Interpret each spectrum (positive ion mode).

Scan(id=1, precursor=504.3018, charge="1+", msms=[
    (87.044,797,"C4H7O2+"),
    (89.060,5356,"C4H9O2+ from *CCOCCO"),
    (103.076,185),
    (117.055,10000,"C5H9O3+"),
    (117.091,107),
    (131.070,238),
    (133.086,3689,"C6H13O3+ from *CCOCCOCCO"),
    (147.102,178),
    (161.081,1185,"C7H13O4+"),
    (175.097,167),
    (177.112,1055,"C8H17O4+ from *CCOCCOCCOCCO"),
    (221.139,124),
    (249.133,164),
    (447.346,160),
    (487.270,424)
])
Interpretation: Likely COC(=O)COCCOCCOCCOCCOCCOCCOCCOCCOCCO (C21H42O12, [M+NH4]+). tR 286 s.
Structure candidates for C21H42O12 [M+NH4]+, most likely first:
78% COC(=O)COCCOCCOCCOCCOCCOCCOCCOCCOCCO
22% not listed

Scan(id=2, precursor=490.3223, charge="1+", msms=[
    (87.044,1179,"C4H7O2+"),
    (89.060,8555,"C4H9O2+"),
    (103.076,10000,"C5H11O2+ from *CCOCCOC"),
    (131.071,329),
    (133.086,7007,"C6H13O3+"),
    (135.081,308),
    (147.102,4026,"C7H15O3+ from *CCOCCOCCOC"),
    (177.092,274),
    (177.112,2301,"C8H17O4+"),
    (182.192,726),
    (231.101,287),
    (246.150,614,"C15H20NO2+"),
    (259.097,332),
    (317.104,267),
    (331.119,567),
    (335.114,296),
    (349.131,284),
    (359.113,357),
    (377.125,669),
    (391.139,635),
    (395.134,537),
    (409.150,797),
    (419.130,269),
    (423.127,357),
    (437.140,1089),
    (447.348,695),
    (455.156,879),
    (473.297,1449,"C21H45O11+")
])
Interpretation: Likely COCCOCCOCCOCCOCCOCCOCCOCCOCCOCCO (C21H44O11, [M+NH4]+). Likely class: Organooxygen compounds. tR 279 s.
Structure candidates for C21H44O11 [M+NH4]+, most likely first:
73% COCCOCCOCCOCCOCCOCCOCCOCCOCCOCCO
27% not listed

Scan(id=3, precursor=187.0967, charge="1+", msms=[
    (81.070,4807,"C6H9+"),
    (83.049,960,"C5H7O+"),
    (83.086,1206,"C6H11+"),
    (85.065,1321,"C5H9O+"),
    (88.022,2498),
    (93.070,1090,"C7H9+"),
    (95.086,3826,"C7H11+"),
    (99.045,786,"C5H7O2+"),
    (99.081,7104,"C6H11O+"),
    (101.060,1118,"C5H9O2+"),
    (107.086,1434,"C8H11+"),
    (109.065,4849,"C7H9O+"),
    (109.101,2698,"C8H13+"),
    (111.044,2035,"C6H7O2+"),
    (111.081,677,"C7H11O+"),
    (113.060,8765,"C6H9O2+"),
    (123.081,1153,"C8H11O+"),
    (123.117,7090),
    (127.076,5625,"C7H11O2+"),
    (128.143,1033),
    (133.102,1115),
    (137.060,2457,"C8H9O2+"),
    (141.091,1998,"C8H13O2+"),
    (151.112,8975),
    (155.070,7900,"C8H11O3+"),
    (169.087,1135,"C9H13O3+"),
    (169.123,10000),
    (187.098,3855,"C9H15O4+ (precursor)")
])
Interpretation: Likely formula C9H14O4 ([M+H]+, ion C9H15O4+). tR 288 s.

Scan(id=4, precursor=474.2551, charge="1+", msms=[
    (87.044,883,"C4H7O2+"),
    (89.060,1578,"C4H9O2+"),
    (99.044,238),
    (103.039,5049,"C4H7O3+"),
    (103.075,697,"C5H11O2+"),
    (113.060,358),
    (117.055,10000,"C5H9O3+"),
    (127.076,1470,"C7H11O2+"),
    (131.070,250),
    (133.086,1249,"C6H13O3+"),
    (147.065,550,"C6H11O4+"),
    (147.102,273),
    (157.086,494,"C8H13O3+"),
    (161.081,1227,"C7H13O4+"),
    (177.112,294),
    (191.091,240),
    (201.113,280),
    (235.116,250),
    (249.133,227),
    (361.131,306),
    (379.140,243),
    (393.162,255),
    (407.135,237),
    (421.150,401),
    (439.160,439),
    (439.250,481),
    (447.344,285),
    (474.258,445,"C19H40NO12+ (precursor)")
])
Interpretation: [M+NH4]+ of C19H36O12; a weak lead is COC(=O)COCCOCCOCCOCCOCCOCCOCCOCC(=O)O or something close to it. tR 282 s.
Structure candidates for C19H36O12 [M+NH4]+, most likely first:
21% COC(=O)COCCOCCOCCOCCOCCOCCOCCOCC(=O)O
79% not listed

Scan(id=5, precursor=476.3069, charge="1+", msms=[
    (87.044,10000,"C4H7O2+"),
    (89.060,2030,"C4H9O2+ from *CCOCCO"),
    (95.049,524,"C6H7O+"),
    (97.065,152),
    (113.060,1671,"C6H9O2+"),
    (117.091,316),
    (131.070,1746,"C6H11O3+"),
    (133.086,1235,"C6H13O3+ from *CCOCCOCCO"),
    (139.076,144),
    (157.086,384),
    (175.097,558,"C8H15O4+"),
    (177.112,401,"C8H17O4+ from *CCOCCOCCOCCO"),
    (201.112,337),
    (219.123,646,"C10H19O5+"),
    (395.228,463,"C18H35O9+"),
    (447.347,189)
])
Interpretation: Likely decaethylene glycol, OCCOCCOCCOCCOCCOCCOCCOCCOCCOCCO (C20H42O11, [M+NH4]+). Likely class: Organooxygen compounds. tR 283 s.
Structure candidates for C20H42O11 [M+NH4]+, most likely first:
73% decaethylene glycol, OCCOCCOCCOCCOCCOCCOCCOCCOCCOCCO
3% COC(COCCOCCOCCOCCOCCOCCOCCOCCO)OC
24% not listed

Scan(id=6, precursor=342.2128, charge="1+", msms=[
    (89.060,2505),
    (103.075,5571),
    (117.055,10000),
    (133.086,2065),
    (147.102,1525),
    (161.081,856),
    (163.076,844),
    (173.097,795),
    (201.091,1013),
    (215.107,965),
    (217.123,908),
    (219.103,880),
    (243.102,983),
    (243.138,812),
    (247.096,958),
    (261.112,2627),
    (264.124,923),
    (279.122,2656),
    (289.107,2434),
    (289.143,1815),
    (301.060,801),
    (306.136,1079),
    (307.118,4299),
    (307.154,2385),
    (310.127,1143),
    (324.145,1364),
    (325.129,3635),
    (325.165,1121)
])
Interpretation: By mass alone: 147.102 C7H15O3+, 133.086 C6H13O3+, 117.055 C5H9O3+, 103.075 C5H11O2+, 89.060 C4H9O2+. Commonly read as 133.086 (polyethylene glycol unit), 89.060 (polyethylene glycol unit), though other structures fit. Formula: undetermined. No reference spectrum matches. tR 277 s.

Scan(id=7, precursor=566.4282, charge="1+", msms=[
    (89.060,112),
    (96.081,787,"C6H10N+"),
    (97.065,83),
    (107.085,91),
    (113.107,308,"C6H13N2+"),
    (114.092,2849,"C6H12NO+"),
    (115.076,88),
    (144.829,79),
    (177.092,89),
    (183.080,82),
    (208.182,252,"C12H22N3+"),
    (209.165,2803,"C12H21N2O+"),
    (226.192,780,"C12H24N3O+"),
    (227.177,158,"C12H23N2O2+"),
    (228.159,1049,"C12H22NO3+"),
    (321.266,321,"C18H33N4O+"),
    (322.249,1755,"C18H32N3O2+"),
    (336.115,80),
    (339.276,466,"C18H35N4O2+"),
    (340.261,133),
    (341.244,546,"C18H33N2O4+"),
    (434.354,92),
    (435.334,1700,"C24H43N4O3+"),
    (452.359,84),
    (453.344,464,"C24H45N4O4+"),
    (548.332,143),
    (548.417,3806,"C30H54N5O4+"),
    (566.428,10000,"C30H56N5O5+ (precursor)")
])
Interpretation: Tentatively O=C1CCCCCNC(=O)CCCCCNC(=O)CCCCCNC(=O)CCCCCNC(=O)CCCCCN1 (C30H55N5O5, [M+H]+). tR 291 s.
Structure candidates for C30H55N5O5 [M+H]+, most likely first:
58% O=C1CCCCCNC(=O)CCCCCNC(=O)CCCCCNC(=O)CCCCCNC(=O)CCCCCN1
42% not listed

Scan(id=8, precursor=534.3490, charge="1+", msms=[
    (87.044,1167,"C4H7O2+"),
    (89.060,8789,"C4H9O2+"),
    (95.049,432,"C6H7O+"),
    (97.065,412,"C6H9O+"),
    (99.044,418,"C5H7O2+"),
    (103.039,354),
    (103.076,10000,"C5H11O2+ from *CCOCCOC"),
    (105.071,323),
    (111.045,336),
    (111.081,338),
    (121.101,316),
    (133.086,7827,"C6H13O3+"),
    (139.039,361),
    (147.102,4119,"C7H15O3+ from *CCOCCOCCOC"),
    (153.055,389),
    (177.113,2117,"C8H17O4+"),
    (179.070,350),
    (193.086,381),
    (197.082,417,"C10H13O4+"),
    (205.087,544),
    (219.102,365),
    (233.081,353),
    (407.131,521),
    (467.151,356),
    (481.181,329),
    (499.170,308),
    (516.163,327),
    (517.323,496,"C23H49O12+")
])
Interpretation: Likely COCCOCCOCCOCCOCCOCCOCCOCCOCCOCCOCCO (C23H48O12, [M+NH4]+). tR 289 s.
Structure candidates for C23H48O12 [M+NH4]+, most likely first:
75% COCCOCCOCCOCCOCCOCCOCCOCCOCCOCCOCCO
25% not listed

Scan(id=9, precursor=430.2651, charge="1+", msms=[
    (87.044,5269,"C4H7O2+"),
    (89.060,3704,"C4H9O2+"),
    (99.044,10000,"C5H7O2+"),
    (117.055,1700,"C5H9O3+"),
    (131.070,2783,"C6H11O3+"),
    (133.086,2522,"C6H13O3+"),
    (161.081,589,"C7H13O4+"),
    (175.097,634,"C8H15O4+"),
    (243.101,591),
    (289.108,649),
    (303.124,741),
    (317.102,587),
    (317.140,583),
    (321.134,584),
    (331.118,782),
    (331.155,651),
    (335.113,644),
    (349.129,1332),
    (349.167,616),
    (359.150,579),
    (363.108,611),
    (367.139,808),
    (377.123,1194),
    (377.161,948),
    (395.129,1654),
    (395.172,891),
    (413.141,701),
    (413.234,714)
])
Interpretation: [M+NH4]+ of C18H36O10; a weak lead is COC(=O)CCOCCOCCOCCOCCOCCOCCOCCO or something close to it. tR 281 s.
Structure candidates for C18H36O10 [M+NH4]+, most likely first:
27% COC(=O)CCOCCOCCOCCOCCOCCOCCOCCO
73% not listed

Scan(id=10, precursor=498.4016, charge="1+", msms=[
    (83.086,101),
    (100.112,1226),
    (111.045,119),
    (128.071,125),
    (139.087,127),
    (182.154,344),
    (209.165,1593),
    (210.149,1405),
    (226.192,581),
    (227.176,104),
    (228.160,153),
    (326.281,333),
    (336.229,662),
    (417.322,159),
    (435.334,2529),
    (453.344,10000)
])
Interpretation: Best ion formula, uncertain: C25H56NO8+. The call may need more than this one scan. tR 280 s.

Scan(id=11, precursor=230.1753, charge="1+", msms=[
    (84.081,213),
    (95.086,150),
    (112.112,2742,"C7H14N+"),
    (130.123,3203,"C7H16NO+ from *N1CCCCC1CCO"),
    (174.113,10000,"C8H16NO3+ from *OC(=O)N1CCCCC1CCO"),
    (230.175,3772,"C12H24NO3+ (precursor)")
])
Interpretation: Likely Icaridin, CCC(C)OC(=O)N1CCCCC1CCO (C12H23NO3, [M+H]+). Likely class: Piperidines. tR 283 s.
Structure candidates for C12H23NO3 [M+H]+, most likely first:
81% Icaridin, CCC(C)OC(=O)N1CCCCC1CCO
19% not listed

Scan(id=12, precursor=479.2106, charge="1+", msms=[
    (81.070,937,"C6H9+"),
    (83.050,909,"C5H7O+"),
    (87.044,10000,"C4H7O2+"),
    (88.048,3740),
    (89.060,1060,"C4H9O2+"),
    (95.049,1097,"C6H7O+"),
    (99.044,1213,"C5H7O2+"),
    (105.070,988,"C8H9+"),
    (113.060,1011,"C6H9O2+"),
    (121.065,1043,"C8H9O+"),
    (149.060,1037,"C9H9O2+"),
    (149.096,931,"C10H13O+"),
    (157.102,908,"C12H13+"),
    (175.076,987,"C11H11O2+"),
    (179.071,889,"C10H11O3+"),
    (211.112,1041,"C15H15O+"),
    (225.128,1085,"C16H17O+"),
    (227.107,907,"C15H15O2+"),
    (267.137,975),
    (309.148,906),
    (333.190,1059),
    (397.169,1144,"C14H30NaO11+"),
    (419.180,869),
    (421.205,2950,"C17H34NaO10+"),
    (447.131,1044),
    (447.346,1238),
    (461.143,987),
    (461.192,995)
])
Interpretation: [M+Na]+ of C19H36O12; a weak lead is COC(=O)COCCOCCOCCOCCOCCOCCOCCOCC(=O)O or something close to it. Likely class: Carboxylic acids and derivatives. Another ion of the same compound would help confirm this. tR 282 s.

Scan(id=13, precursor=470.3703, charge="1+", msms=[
    (83.086,110),
    (100.112,1432,"C6H14N+"),
    (128.071,156),
    (139.087,162),
    (182.154,399),
    (209.165,1763,"C12H21N2O+"),
    (210.149,1558,"C12H20NO2+"),
    (226.192,657,"C12H24N3O+"),
    (227.176,113),
    (228.159,142),
    (326.280,365),
    (335.244,101),
    (336.228,674),
    (417.323,130),
    (435.334,2549,"C24H43N4O3+"),
    (453.344,10000,"C24H45N4O4+")
])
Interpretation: Tentatively O=C1CCCCC(=O)NCCCCCCNC(=O)CCCCC(=O)NCCCCCCN1 (C24H44N4O4, [M+NH4]+). Likely class: Lactams. tR 280 s.
Structure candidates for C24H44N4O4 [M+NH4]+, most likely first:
68% O=C1CCCCC(=O)NCCCCCCNC(=O)CCCCC(=O)NCCCCCCN1
32% not listed

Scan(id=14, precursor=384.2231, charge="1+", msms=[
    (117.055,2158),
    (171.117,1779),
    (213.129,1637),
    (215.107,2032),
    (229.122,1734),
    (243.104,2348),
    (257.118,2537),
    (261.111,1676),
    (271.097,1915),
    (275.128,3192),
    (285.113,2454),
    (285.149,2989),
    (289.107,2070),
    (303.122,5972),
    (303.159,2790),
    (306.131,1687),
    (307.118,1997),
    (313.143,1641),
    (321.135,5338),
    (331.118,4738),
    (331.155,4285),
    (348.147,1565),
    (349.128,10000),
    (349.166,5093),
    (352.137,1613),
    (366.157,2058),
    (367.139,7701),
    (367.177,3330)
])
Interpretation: Likely formula C16H30O9 ([M+NH4]+, ion C16H34NO9+). Much of the strong signal is not assigned to this ion. tR 287 s.

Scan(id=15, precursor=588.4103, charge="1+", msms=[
    (79.972,102),
    (81.034,135),
    (83.049,475,"C5H7O+"),
    (87.044,1278,"C4H7O2+"),
    (89.016,98),
    (89.060,1816),
    (95.050,171),
    (99.044,1592,"C5H7O2+"),
    (109.065,113),
    (111.044,897,"C6H7O2+"),
    (113.060,203),
    (117.055,8345,"C5H9O3+"),
    (123.080,146),
    (125.060,546,"C7H9O2+"),
    (129.054,153),
    (133.086,1036),
    (137.060,123),
    (153.092,113),
    (155.071,1196,"C8H11O3+"),
    (161.081,785,"C7H13O4+"),
    (163.076,128),
    (177.113,194),
    (199.097,152),
    (217.088,100),
    (305.160,209),
    (447.346,183),
    (571.295,224),
    (588.410,10000,"C30H55N5NaO5+ (precursor)")
])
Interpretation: Tentatively O=C1CCCCCNC(=O)CCCCCNC(=O)CCCCCNC(=O)CCCCCNC(=O)CCCCCN1 (C30H55N5O5, [M+Na]+). Another ion of the same compound would help confirm this. tR 291 s.

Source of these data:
Source given for the study: environmental samples
Mass spectrometer: Q Exactive
Preparation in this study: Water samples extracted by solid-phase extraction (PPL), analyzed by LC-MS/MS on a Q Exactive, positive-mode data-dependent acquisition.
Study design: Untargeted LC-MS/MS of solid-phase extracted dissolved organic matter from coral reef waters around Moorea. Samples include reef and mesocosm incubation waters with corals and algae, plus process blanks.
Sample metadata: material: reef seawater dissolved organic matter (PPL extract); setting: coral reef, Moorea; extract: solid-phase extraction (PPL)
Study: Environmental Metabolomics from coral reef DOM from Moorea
